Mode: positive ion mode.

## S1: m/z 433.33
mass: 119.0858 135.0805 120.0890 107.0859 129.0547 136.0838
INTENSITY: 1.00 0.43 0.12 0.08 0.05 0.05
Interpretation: Small ions: 119.0858 C9H11+, 107.0859 C8H11+. Elutes at 23.6 min.

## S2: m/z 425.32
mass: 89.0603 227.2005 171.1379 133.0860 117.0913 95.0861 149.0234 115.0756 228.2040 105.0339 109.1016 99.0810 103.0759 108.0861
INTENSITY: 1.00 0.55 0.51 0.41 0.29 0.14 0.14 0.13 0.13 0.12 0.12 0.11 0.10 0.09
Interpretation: Small ions: 117.0913 C6H13O2+, 115.0756 C6H11O2+, 109.1016 C8H13+, 103.0759 C5H11O2+, 99.0810 C6H11O+, 95.0861 C7H11+, 89.0603 C4H9O2+. Possible markers: 89.0603 (polyethylene glycol unit). Elutes at 23.6 min.

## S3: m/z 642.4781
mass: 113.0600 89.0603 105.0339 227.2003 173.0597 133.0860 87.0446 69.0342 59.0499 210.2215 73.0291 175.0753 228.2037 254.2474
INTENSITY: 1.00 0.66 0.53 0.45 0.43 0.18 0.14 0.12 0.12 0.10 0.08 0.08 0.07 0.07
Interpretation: Small ions: 113.0600 C6H9O2+, 89.0603 C4H9O2+, 87.0446 C4H7O2+, 73.0291 C3H5O2+, 69.0342 C4H5O+, 59.0499 C3H7O+. Possible markers: 89.0603 (polyethylene glycol unit). Elutes at 23.6 min.

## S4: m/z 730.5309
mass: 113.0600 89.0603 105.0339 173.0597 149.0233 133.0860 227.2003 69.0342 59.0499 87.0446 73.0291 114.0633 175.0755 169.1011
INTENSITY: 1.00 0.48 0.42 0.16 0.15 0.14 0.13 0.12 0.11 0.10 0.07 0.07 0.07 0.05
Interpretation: Small ions: 113.0600 C6H9O2+, 89.0603 C4H9O2+, 87.0446 C4H7O2+, 73.0291 C3H5O2+, 69.0342 C4H5O+, 59.0499 C3H7O+. Possible markers: 89.0603 (polyethylene glycol unit). Elutes at 23.7 min.

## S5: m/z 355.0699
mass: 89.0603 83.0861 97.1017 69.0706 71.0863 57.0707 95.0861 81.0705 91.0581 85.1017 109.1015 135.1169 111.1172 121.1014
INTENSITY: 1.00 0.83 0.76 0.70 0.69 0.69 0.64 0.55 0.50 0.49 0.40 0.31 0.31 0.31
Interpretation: Small ions: 135.1169 C10H15+, 121.1014 C9H13+, 111.1172 C8H15+, 109.1015 C8H13+, 97.1017 C7H13+, 95.0861 C7H11+, 89.0603 C4H9O2+, 85.1017 C6H13+, 83.0861 C6H11+, 81.0705 C6H9+, 71.0863 C5H11+, 69.0706 C5H9+, 57.0707 C4H9+. Possible markers: 89.0603 (polyethylene glycol unit). Elutes at 23.7 min.

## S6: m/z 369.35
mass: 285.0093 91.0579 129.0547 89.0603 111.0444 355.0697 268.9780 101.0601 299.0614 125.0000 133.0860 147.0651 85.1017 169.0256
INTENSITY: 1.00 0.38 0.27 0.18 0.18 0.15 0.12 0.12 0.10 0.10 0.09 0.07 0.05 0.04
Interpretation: Small ions: 111.0444 C6H7O2+, 101.0601 C5H9O2+, 89.0603 C4H9O2+, 85.1017 C6H13+. Possible markers: 89.0603 (polyethylene glycol unit). Elutes at 23.7 min.

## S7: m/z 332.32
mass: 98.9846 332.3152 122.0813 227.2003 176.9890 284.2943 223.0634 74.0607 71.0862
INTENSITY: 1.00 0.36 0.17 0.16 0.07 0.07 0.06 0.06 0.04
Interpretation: Small ions: 122.0813 C4H12NO3+, 74.0607 C3H8NO+. Elutes at 23.7 min.

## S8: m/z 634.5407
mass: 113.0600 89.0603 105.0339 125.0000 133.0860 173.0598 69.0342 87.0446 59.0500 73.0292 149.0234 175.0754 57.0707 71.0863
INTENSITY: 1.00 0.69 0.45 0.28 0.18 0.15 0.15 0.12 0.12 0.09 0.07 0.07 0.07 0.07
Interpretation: Small ions: 113.0600 C6H9O2+, 89.0603 C4H9O2+, 87.0446 C4H7O2+, 73.0292 C3H5O2+, 71.0863 C5H11+, 69.0342 C4H5O+, 59.0500 C3H7O+, 57.0707 C4H9+. Possible markers: 89.0603 (polyethylene glycol unit). Elutes at 23.7 min.

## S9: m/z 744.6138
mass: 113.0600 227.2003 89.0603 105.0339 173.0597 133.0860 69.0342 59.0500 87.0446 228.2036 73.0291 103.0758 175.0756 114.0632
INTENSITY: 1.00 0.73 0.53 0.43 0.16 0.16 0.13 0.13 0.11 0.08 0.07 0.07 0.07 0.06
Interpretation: Small ions: 113.0600 C6H9O2+, 103.0758 C5H11O2+, 89.0603 C4H9O2+, 87.0446 C4H7O2+, 73.0291 C3H5O2+, 69.0342 C4H5O+, 59.0500 C3H7O+. Possible markers: 89.0603 (polyethylene glycol unit). Elutes at 23.7 min.

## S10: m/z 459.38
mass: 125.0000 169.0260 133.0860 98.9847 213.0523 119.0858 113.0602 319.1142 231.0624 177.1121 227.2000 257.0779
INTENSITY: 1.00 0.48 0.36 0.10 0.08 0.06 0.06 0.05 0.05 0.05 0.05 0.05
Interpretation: Small ions: 119.0858 C9H11+, 113.0602 C6H9O2+. Elutes at 23.8 min.

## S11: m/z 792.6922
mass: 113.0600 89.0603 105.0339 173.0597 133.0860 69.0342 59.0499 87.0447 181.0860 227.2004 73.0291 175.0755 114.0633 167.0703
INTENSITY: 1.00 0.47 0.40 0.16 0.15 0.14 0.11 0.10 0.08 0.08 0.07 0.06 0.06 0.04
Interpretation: Small ions: 113.0600 C6H9O2+, 89.0603 C4H9O2+, 87.0447 C4H7O2+, 73.0291 C3H5O2+, 69.0342 C4H5O+, 59.0499 C3H7O+. Possible markers: 89.0603 (polyethylene glycol unit). Elutes at 23.8 min.

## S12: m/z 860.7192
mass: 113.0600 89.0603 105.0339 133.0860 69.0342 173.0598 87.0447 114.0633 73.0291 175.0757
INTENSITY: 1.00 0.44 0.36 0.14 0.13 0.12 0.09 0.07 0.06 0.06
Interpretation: Small ions: 113.0600 C6H9O2+, 89.0603 C4H9O2+, 87.0447 C4H7O2+, 73.0291 C3H5O2+, 69.0342 C4H5O+. Possible markers: 89.0603 (polyethylene glycol unit). Elutes at 23.8 min.

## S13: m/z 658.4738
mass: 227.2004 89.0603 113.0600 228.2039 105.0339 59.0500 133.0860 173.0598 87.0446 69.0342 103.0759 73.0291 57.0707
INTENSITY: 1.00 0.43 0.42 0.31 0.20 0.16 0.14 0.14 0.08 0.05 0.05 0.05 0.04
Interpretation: Small ions: 113.0600 C6H9O2+, 89.0603 C4H9O2+, 87.0446 C4H7O2+, 69.0342 C4H5O+, 59.0500 C3H7O+. Possible markers: 89.0603 (polyethylene glycol unit). Elutes at 23.8 min.

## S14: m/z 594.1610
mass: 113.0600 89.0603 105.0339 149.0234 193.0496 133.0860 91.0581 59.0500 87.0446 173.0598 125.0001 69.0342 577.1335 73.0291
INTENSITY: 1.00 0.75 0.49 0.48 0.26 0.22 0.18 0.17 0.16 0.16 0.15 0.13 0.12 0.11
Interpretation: Small ions: 113.0600 C6H9O2+, 89.0603 C4H9O2+, 87.0446 C4H7O2+, 73.0291 C3H5O2+, 69.0342 C4H5O+, 59.0500 C3H7O+. Possible markers: 89.0603 (polyethylene glycol unit). Elutes at 23.8 min.

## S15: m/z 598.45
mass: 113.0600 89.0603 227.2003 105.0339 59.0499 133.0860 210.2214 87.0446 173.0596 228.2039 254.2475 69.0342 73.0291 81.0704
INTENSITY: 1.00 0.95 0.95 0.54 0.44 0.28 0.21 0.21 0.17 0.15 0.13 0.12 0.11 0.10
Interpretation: Small ions: 113.0600 C6H9O2+, 89.0603 C4H9O2+, 87.0446 C4H7O2+, 81.0704 C6H9+, 73.0291 C3H5O2+, 69.0342 C4H5O+, 59.0499 C3H7O+. Possible markers: 89.0603 (polyethylene glycol unit). Elutes at 23.8 min.

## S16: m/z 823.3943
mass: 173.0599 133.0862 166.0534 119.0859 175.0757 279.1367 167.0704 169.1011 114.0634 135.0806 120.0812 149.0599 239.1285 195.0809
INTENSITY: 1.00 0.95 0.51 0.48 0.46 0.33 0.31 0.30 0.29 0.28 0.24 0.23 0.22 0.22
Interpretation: Small ions: 120.0812 C8H10N+, 119.0859 C9H11+. Possible markers: 120.0812 (phenylalanine immonium). Elutes at 23.8 min.

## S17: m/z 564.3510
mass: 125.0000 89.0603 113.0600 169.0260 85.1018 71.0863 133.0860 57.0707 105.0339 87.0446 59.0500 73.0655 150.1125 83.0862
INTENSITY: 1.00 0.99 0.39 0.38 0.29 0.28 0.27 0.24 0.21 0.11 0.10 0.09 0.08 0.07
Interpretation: Small ions: 150.1125 C6H16NO3+, 113.0600 C6H9O2+, 89.0603 C4H9O2+, 87.0446 C4H7O2+, 85.1018 C6H13+, 83.0862 C6H11+, 73.0655 C4H9O+, 71.0863 C5H11+, 59.0500 C3H7O+, 57.0707 C4H9+. Possible markers: 89.0603 (polyethylene glycol unit). Elutes at 23.8 min.

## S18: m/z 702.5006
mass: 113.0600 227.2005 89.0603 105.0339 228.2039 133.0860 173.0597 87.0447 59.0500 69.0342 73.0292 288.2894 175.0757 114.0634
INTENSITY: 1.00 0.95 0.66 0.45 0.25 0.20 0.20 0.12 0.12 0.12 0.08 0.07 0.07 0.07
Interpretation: Small ions: 113.0600 C6H9O2+, 89.0603 C4H9O2+, 87.0447 C4H7O2+, 73.0292 C3H5O2+, 69.0342 C4H5O+, 59.0500 C3H7O+. Possible markers: 89.0603 (polyethylene glycol unit). Elutes at 23.9 min.

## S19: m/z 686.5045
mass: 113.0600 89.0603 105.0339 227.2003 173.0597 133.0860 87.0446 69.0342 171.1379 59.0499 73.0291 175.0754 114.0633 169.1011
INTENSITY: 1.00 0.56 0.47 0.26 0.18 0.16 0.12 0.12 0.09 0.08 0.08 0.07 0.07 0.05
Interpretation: Small ions: 113.0600 C6H9O2+, 89.0603 C4H9O2+, 87.0446 C4H7O2+, 73.0291 C3H5O2+, 69.0342 C4H5O+, 59.0499 C3H7O+. Possible markers: 89.0603 (polyethylene glycol unit). Elutes at 23.9 min.

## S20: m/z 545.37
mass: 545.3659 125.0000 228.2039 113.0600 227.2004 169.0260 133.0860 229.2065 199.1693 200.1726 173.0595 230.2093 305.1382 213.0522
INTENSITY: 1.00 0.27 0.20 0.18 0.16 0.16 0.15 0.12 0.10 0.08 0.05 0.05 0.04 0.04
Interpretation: Small ions: 113.0600 C6H9O2+. Elutes at 23.9 min.

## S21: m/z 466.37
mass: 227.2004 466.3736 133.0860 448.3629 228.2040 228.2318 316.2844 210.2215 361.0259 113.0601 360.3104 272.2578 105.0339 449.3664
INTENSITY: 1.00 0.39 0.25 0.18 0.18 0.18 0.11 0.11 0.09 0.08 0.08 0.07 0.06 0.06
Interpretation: Small ions: 113.0601 C6H9O2+. Elutes at 23.9 min.

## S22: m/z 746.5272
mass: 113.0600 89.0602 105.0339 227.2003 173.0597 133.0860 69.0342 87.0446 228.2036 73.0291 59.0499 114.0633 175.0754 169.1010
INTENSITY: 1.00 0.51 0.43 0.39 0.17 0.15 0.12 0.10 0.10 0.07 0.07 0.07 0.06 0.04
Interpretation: Small ions: 113.0600 C6H9O2+, 89.0602 C4H9O2+, 87.0446 C4H7O2+, 73.0291 C3H5O2+, 69.0342 C4H5O+, 59.0499 C3H7O+. Possible markers: 89.0602 (polyethylene glycol unit). Elutes at 23.9 min.

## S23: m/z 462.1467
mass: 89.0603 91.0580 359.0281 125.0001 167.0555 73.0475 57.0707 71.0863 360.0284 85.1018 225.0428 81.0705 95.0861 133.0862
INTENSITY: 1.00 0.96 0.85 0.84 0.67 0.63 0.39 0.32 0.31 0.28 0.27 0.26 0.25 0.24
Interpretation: Small ions: 95.0861 C7H11+, 89.0603 C4H9O2+, 85.1018 C6H13+, 81.0705 C6H9+, 71.0863 C5H11+, 57.0707 C4H9+. Possible markers: 89.0603 (polyethylene glycol unit). Elutes at 24.0 min.

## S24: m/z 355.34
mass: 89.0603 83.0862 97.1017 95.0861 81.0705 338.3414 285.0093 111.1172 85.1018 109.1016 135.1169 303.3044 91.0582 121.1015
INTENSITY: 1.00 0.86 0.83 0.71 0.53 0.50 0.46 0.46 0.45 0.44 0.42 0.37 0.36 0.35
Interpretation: Tentative composition C22H44NO2+. The selected precursor is its M+1 isotope peak. Elutes at 24.0 min.

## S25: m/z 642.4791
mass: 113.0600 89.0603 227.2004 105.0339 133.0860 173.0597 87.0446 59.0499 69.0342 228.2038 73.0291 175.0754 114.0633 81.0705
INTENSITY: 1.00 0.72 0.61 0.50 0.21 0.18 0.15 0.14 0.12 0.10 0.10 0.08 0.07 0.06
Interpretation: Small ions: 113.0600 C6H9O2+, 89.0603 C4H9O2+, 87.0446 C4H7O2+, 81.0705 C6H9+, 73.0291 C3H5O2+, 69.0342 C4H5O+, 59.0499 C3H7O+. Possible markers: 89.0603 (polyethylene glycol unit). Elutes at 24.0 min.

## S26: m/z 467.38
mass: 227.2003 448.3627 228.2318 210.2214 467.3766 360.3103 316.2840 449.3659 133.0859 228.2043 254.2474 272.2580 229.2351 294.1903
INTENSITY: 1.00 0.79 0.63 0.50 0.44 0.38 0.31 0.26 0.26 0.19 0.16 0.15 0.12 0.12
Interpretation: Unassigned. Elutes at 24.1 min.

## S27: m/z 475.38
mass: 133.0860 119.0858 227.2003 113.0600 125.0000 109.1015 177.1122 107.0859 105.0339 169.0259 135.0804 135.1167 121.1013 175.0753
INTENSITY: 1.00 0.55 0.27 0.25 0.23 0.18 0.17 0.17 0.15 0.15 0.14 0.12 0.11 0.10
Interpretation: Small ions: 135.1167 C10H15+, 121.1013 C9H13+, 119.0858 C9H11+, 113.0600 C6H9O2+, 109.1015 C8H13+, 107.0859 C8H11+. Elutes at 24.1 min.

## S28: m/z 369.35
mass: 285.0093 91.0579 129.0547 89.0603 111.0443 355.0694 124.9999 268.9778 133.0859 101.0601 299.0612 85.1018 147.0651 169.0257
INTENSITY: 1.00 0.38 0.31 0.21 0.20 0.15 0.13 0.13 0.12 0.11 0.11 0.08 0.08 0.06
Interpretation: Small ions: 111.0443 C6H7O2+, 101.0601 C5H9O2+, 89.0603 C4H9O2+, 85.1018 C6H13+. Possible markers: 89.0603 (polyethylene glycol unit). Elutes at 24.1 min.

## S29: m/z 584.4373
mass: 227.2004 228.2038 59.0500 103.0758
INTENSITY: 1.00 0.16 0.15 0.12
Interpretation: Small ions: 103.0758 C5H11O2+, 59.0500 C3H7O+. Elutes at 24.1 min.

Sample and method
Organism: Theonella swinhoei
Acquired on: Q Exactive
Preparation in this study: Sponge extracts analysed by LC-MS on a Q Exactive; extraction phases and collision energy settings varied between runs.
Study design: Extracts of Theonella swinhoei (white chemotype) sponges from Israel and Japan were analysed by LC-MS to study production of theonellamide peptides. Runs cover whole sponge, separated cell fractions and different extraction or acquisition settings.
Project: Theonella swinhoei (white chemotype)
